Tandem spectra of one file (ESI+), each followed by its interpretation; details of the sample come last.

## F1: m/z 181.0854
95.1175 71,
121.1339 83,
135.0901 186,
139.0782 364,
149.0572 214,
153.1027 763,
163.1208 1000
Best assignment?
Ion formula probably C10H13O3+. This scan alone may not settle the call. Much of the strong signal is not assigned to this ion. RT = 11.4 min

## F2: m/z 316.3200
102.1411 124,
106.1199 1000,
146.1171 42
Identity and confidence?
Ion formula probably C19H42NO2+. This scan alone may not settle the call. Much of the strong signal is not assigned to this ion. RT = 11.4 min

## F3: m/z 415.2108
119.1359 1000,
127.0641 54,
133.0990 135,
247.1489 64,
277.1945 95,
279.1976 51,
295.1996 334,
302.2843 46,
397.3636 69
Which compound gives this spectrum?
Ion formula probably C24H31O6+. This scan alone may not settle the call. Much of the strong signal is not assigned to this ion. RT = 11.4 min

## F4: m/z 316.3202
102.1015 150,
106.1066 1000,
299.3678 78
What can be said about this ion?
Ion formula probably C19H42NO2+. This scan alone may not settle the call. RT = 11.4 min

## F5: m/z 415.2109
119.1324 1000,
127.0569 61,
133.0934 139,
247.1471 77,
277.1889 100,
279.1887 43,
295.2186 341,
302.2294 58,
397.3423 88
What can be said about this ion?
Ion formula probably C22H32NaO6+. This scan alone may not settle the call. Much of the strong signal is not assigned to this ion. RT = 11.4 min

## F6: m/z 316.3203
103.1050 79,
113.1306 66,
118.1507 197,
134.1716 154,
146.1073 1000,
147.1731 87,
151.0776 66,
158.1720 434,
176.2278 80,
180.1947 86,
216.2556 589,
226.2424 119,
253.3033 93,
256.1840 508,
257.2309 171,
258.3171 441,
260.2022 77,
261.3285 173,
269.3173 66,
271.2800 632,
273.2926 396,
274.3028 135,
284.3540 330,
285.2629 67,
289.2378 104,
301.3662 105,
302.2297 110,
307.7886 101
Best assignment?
Ion formula probably C19H42NO2+. This scan alone may not settle the call. Much of the strong signal is not assigned to this ion. RT = 11.4 min

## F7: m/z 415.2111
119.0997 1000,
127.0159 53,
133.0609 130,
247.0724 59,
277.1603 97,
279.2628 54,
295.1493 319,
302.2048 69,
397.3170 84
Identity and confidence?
Ion formula probably C22H32NaO6+. This scan alone may not settle the call. Much of the strong signal is not assigned to this ion. RT = 11.4 min

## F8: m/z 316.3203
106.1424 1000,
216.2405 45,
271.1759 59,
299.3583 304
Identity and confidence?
Ion formula probably C19H42NO2+. This scan alone may not settle the call. Much of the strong signal is not assigned to this ion. RT = 11.4 min

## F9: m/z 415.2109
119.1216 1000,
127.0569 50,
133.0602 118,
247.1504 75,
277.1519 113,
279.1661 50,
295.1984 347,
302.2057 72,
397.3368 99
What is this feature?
Ion formula probably C24H31O6+. This scan alone may not settle the call. Much of the strong signal is not assigned to this ion. RT = 11.4 min

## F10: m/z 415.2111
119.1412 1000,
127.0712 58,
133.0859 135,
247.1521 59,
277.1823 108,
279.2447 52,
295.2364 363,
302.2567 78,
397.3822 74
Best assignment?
Ion formula probably C22H32NaO6+. This scan alone may not settle the call. Much of the strong signal is not assigned to this ion. RT = 11.5 min

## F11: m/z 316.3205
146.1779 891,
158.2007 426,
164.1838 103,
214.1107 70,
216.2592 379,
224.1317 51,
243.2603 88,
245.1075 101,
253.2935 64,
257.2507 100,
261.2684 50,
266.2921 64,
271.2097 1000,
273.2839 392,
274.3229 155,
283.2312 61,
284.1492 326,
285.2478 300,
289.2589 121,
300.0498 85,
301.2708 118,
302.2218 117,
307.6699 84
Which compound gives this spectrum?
Ion formula probably C19H42NO2+. This scan alone may not settle the call. Much of the strong signal is not assigned to this ion. RT = 11.5 min

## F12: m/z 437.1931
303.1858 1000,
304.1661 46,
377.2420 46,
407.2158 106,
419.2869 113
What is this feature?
Ion formula probably C24H30NaO6+. Another ion of the same compound would help confirm this. Much of the strong signal is not assigned to this ion. RT = 11.5 min

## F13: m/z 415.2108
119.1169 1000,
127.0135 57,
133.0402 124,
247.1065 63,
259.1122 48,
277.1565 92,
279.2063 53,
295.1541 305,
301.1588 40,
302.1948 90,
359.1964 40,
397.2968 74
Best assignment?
Ion formula probably C24H31O6+. This scan alone may not settle the call. Much of the strong signal is not assigned to this ion. RT = 11.5 min

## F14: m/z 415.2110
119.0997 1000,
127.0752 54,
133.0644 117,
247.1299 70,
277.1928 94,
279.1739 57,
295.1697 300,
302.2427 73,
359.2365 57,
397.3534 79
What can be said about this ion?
Ion formula probably C24H31O6+. This scan alone may not settle the call. Much of the strong signal is not assigned to this ion. RT = 11.5 min

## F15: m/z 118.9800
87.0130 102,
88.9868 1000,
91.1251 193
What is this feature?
Likely inorganic or metal-containing ion. This scan alone may not settle the call. Estimated probability 0.78. RT = 11.5 min

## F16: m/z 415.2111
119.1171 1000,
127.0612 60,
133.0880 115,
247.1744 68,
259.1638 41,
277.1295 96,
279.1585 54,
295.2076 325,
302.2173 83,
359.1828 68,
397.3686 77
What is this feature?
Ion formula probably C24H31O6+. This scan alone may not settle the call. Much of the strong signal is not assigned to this ion. RT = 11.5 min

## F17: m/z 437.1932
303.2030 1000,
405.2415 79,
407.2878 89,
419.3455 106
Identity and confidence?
Ion formula probably C24H30NaO6+. Another ion of the same compound would help confirm this. Much of the strong signal is not assigned to this ion. RT = 11.5 min

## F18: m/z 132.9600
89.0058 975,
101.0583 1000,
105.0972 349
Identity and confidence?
Likely inorganic or metal-containing ion. This scan alone may not settle the call. Estimated probability 0.78. RT = 11.5 min

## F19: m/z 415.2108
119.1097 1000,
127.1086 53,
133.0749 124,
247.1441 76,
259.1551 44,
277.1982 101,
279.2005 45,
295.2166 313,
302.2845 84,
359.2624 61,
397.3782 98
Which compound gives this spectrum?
Ion formula probably C24H31O6+. This scan alone may not settle the call. Much of the strong signal is not assigned to this ion. RT = 11.5 min

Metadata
Species: Homo sapiens
Acquired on: LTQ Orbitrap Velos (Thermo Scientific)
Preparation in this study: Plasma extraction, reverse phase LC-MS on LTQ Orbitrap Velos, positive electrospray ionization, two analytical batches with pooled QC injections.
Material: maternal plasma
Dataset: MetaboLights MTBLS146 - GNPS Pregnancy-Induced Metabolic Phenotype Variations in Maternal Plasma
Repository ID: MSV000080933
